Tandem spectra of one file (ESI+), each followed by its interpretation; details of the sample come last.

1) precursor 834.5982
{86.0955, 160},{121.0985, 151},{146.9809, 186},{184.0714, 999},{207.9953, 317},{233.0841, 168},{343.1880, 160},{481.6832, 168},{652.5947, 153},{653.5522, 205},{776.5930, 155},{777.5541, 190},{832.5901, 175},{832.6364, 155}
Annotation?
Tentative composition C48H85NO8P+. Retention 9.1 min.

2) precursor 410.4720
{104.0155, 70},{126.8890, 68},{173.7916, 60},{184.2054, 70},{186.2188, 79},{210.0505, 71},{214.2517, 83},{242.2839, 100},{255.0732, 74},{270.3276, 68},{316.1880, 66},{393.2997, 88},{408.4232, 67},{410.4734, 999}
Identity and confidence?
Tentative composition C28H60N+. Retention 9.9 min.

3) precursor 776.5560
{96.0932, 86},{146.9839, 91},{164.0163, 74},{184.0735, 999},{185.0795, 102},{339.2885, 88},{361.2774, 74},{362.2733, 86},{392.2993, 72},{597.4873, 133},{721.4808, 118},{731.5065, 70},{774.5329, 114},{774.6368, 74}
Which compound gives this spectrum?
Tentative composition C45H79NO7P+. Retention 9.6 min.
Fragment ions: m/z 146.9839 C4H4O4P+; m/z 339.2885 C21H39O3+

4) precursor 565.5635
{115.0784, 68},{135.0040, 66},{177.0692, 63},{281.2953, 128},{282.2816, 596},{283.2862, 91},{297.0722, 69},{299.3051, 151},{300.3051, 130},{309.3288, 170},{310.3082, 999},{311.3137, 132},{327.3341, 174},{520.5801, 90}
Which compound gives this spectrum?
Tentatively N-[2-(hexadecanoylamino)ethyl]octadecanamide, CCCCCCCCCCCCCCCCCC(=O)NCCNC(=O)CCCCCCCCCCCCCCC or a related isomer (C36H72N2O2, [M+H]+). A better scan would help confirm this. Retention 10.5 min.
Candidates for C36H72N2O2 [M+H]+, with the chance of each: N-[2-(hexadecanoylamino)ethyl]octadecanamide, CCCCCCCCCCCCCCCCCC(=O)NCCNC(=O)CCCCCCCCCCCCCCC, p=69%; none of these, p=31%
Fragment ions: m/z 281.2953 C18H37N2+; m/z 299.3051 C18H39N2O+; m/z 310.3082 C20H40NO+

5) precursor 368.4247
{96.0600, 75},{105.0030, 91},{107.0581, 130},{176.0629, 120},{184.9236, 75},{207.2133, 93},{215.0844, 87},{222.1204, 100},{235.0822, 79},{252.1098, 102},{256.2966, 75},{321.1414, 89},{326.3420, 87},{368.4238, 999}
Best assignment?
Tentative composition C25H54N+. Retention 10.1 min.

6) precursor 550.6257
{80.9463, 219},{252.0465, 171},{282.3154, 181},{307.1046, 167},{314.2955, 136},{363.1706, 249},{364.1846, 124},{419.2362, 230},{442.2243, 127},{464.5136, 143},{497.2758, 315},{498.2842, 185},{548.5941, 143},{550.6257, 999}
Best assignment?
Tentative composition C38H80N+. A better scan would help confirm this. Much of the strong signal is not assigned to this ion. Retention 10.5 min.

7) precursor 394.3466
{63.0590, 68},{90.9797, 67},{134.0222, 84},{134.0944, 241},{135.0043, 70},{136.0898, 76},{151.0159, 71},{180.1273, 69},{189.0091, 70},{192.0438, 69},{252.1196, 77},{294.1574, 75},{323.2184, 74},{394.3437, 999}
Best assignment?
Tentative composition C28H44N+. The call may need more than this one scan. Retention 10.5 min.

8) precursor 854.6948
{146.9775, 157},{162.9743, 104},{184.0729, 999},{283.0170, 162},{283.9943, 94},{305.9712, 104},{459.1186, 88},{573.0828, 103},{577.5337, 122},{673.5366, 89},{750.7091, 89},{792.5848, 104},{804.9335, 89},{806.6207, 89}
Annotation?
Tentative composition C50H97NO7P+. A better scan would help confirm this. Retention 9.4 min.
Fragment ions: m/z 577.5337 C34H74O4P+

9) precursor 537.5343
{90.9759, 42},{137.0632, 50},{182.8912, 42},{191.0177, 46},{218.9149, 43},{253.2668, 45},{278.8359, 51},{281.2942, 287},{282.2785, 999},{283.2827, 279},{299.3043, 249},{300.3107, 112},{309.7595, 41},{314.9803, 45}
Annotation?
C34H69N2O2+; most likely C34H68N2O2 as [M+H]+. No structure assigned. A better scan would help confirm this. Retention 10.6 min.
Candidates for C34H68N2O2 [M+H]+, with the chance of each: N-[2-(hexadecanoylamino)ethyl]hexadecanamide, CCCCCCCCCCCCCCCC(=O)NCCNC(=O)CCCCCCCCCCCCCCC, p=22%; 2-hexyl-N-[2-(2-hexyldecanoylamino)ethyl]decanamide, CCCCCCCCC(CCCCCC)C(=O)NCCNC(=O)C(CCCCCC)CCCCCCCC, p=3%; none of these, p=75%
Fragment ions: m/z 281.2942 C18H37N2+; m/z 282.2785 C18H36NO+; m/z 299.3043 C18H39N2O+

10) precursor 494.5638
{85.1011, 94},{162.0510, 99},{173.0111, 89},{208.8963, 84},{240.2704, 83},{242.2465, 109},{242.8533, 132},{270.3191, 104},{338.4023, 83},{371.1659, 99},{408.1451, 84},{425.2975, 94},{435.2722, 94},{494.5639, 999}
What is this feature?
Tentative composition C34H72N+. A better scan would help confirm this. Retention 10.5 min.

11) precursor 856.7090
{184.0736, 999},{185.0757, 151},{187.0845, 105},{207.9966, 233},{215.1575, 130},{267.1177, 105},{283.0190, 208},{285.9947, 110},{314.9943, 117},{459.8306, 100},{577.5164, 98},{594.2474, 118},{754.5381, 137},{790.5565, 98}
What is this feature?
Tentative composition C50H99NO7P+. A better scan would help confirm this. Retention 9.3 min.

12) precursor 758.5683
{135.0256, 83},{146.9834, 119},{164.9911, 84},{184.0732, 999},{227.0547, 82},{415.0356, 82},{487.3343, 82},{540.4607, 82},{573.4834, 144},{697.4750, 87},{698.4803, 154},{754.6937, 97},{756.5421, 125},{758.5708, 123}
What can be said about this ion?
C42H81NO8P+; most likely C42H80NO8P as [M+H]+. No structure assigned. Retention 10.8 min.
Fragment ions: m/z 146.9834 C4H4O4P+; m/z 540.4607 C32H62NO5+; m/z 758.5708 C42H81NO8P+ precursor

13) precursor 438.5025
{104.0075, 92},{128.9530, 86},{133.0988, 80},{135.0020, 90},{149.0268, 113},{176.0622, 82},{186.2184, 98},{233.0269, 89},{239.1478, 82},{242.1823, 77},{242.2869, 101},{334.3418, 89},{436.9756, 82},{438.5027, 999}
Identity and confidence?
Tentative composition C30H64N+. Retention 10.9 min.

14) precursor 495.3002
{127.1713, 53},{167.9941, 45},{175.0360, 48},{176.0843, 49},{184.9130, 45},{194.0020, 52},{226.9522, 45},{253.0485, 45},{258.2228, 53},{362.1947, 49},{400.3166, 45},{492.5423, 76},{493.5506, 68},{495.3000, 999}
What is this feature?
The ion is C29H45NaO3P+. Another ion of the same compound would help confirm this. Retention 9.7 min.

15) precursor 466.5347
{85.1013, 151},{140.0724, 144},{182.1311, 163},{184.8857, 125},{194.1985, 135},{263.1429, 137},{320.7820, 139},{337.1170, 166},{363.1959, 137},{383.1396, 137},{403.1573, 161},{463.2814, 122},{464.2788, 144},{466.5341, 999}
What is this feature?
Tentative composition C32H68N+. Much of the strong signal is not assigned to this ion. Retention 9.8 min.

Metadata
Source: Homo sapiens
MS platform: maXis
Preparation in this study: Sputum thawed, extracted with ethyl acetate/methanol or ethanol, diluted in methanol with ampicillin standard; UPLC Kinetex C18 column, 0.1% formic acid water/acetonitrile gradient, Bruker maXis impact qTOF.
Material: sputum
Method: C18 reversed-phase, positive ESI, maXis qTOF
Title: Cross Sectional CF Sputum Samples
Repository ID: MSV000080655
